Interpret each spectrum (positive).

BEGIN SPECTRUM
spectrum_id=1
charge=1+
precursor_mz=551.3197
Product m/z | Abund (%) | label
251.126 | 4 | C12H20NaO4+
309.166 | 4 | C15H26NaO5+
335.146 | 4 | C16H24NaO6+
335.184 | 7 | 
349.200 | 4 | 
393.228 | 4 | C22H33O6+ (loss of C6H15NaO3)
435.235 | 11 | C22H36NaO7+ (loss of C6H12O2)
493.278 | 9 | 
533.313 | 5 | 
551.320 | 100 | C28H48NaO9+ (precursor)
END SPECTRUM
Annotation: Tentative composition C28H48NaO9+. (p = 0.57). Retention time: 276 s.

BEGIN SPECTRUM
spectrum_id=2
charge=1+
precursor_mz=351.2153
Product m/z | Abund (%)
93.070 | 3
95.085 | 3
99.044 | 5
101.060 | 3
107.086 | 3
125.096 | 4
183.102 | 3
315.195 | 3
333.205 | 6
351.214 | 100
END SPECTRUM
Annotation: Candidate ion formulas, none certain: C20H31O5+ (score 0.90, explains 95%). Assuming C20H31O5+: peaks explained: 333.205 C20H29O4+, 315.195 C20H27O3+, 183.102 C10H15O3+, 125.096 C8H13O+, 107.086 C8H11+, 101.060 C5H9O2+, 99.044 C5H7O2+, 95.085 C7H11+, 93.070 C7H9+. Precursor loses H2O to 333.205, 2 H2O to 315.195. Retention time: 277 s.

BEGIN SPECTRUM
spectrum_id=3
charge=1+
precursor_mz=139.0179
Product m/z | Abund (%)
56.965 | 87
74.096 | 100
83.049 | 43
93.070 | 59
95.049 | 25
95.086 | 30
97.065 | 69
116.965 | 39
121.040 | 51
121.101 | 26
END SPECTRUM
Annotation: Unassigned. Retention time: 277 s.

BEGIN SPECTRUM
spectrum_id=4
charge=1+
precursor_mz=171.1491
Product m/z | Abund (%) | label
55.055 | 5 | C4H7+ (loss of C5H12N2O)
72.044 | 26 | C3H6NO+ (loss of C6H13N)
83.086 | 11 | C6H11+ (loss of C3H8N2O)
89.071 | 53 | C3H9N2O+ (loss of C6H10)
97.101 | 5 | C7H13+ (loss of C2H6N2O)
125.096 | 5 | C8H13O+ (loss of CH6N2)
130.050 | 6 | 
148.018 | 12 | 
148.977 | 12 | 
171.149 | 100 | C9H19N2O+ (precursor)
END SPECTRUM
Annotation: Tentatively 3-Cyclohexyl-1,1-dimethylurea, CN(C)C(=O)NC1CCCCC1 or a related isomer (C9H18N2O, [M+H]+). (p = 0.56). Retention time: 279 s.
Structure candidates for C9H18N2O [M+H]+, most likely first: 47% 3-Cyclohexyl-1,1-dimethylurea, CN(C)C(=O)NC1CCCCC1; 53% other

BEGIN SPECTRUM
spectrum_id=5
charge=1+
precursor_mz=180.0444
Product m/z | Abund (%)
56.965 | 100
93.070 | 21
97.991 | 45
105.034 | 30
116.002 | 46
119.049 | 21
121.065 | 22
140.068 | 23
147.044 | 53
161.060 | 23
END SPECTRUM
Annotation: Reads as calcium adduct ion (CaC6H10N3O+). A better scan would help confirm this. (p = 0.92). Retention time: 279 s.

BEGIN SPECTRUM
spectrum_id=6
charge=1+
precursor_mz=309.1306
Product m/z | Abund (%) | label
71.086 | 5 | C5H11+
95.086 | 4 | C7H11+
99.044 | 12 | C5H7O2+
99.080 | 6 | C6H11O+
123.080 | 4 | C8H11O+ (loss of C6H11NaO5)
151.112 | 5 | C10H15O+ (loss of C4H7NaO5)
248.164 | 6 | 
273.186 | 6 | 
291.196 | 13 | 
309.132 | 100 | C14H22NaO6+ (precursor)
END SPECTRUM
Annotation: Tentative composition C14H22NaO6+. Another ion of the same compound would help confirm this. (p = 0.89). Retention time: 281 s.

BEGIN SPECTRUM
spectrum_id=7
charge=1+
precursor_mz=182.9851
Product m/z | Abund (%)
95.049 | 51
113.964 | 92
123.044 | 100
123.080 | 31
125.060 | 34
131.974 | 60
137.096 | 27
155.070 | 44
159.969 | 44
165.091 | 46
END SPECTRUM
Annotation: Reads as iron adduct ion (FeC5H7N2O2+). A better scan would help confirm this. (p = 0.86). Retention time: 283 s.

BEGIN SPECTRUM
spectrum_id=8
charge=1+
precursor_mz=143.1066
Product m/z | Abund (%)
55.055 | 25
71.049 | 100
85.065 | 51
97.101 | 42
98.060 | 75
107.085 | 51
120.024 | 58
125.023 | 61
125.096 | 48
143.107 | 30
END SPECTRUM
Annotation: Precursor loses H2O to 125.096, 2 H2O to 107.085, CH2O2 to 97.101. Fragments with one fitting formula: 125.096 C8H13O+, 98.060 C5H8NO+, 97.101 C7H13+, 85.065 C5H9O+, 71.049 C4H7O+, 55.055 C4H7+. Retention time: 288 s.

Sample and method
Source given for the study: built environment
Instrument: Q Exactive
Method: C18 positive ESI Q Exactive Plus
Setting: research building
Material: linoleum surface swab
Extract: 50% ethanol
Surface location: floor_lab
Data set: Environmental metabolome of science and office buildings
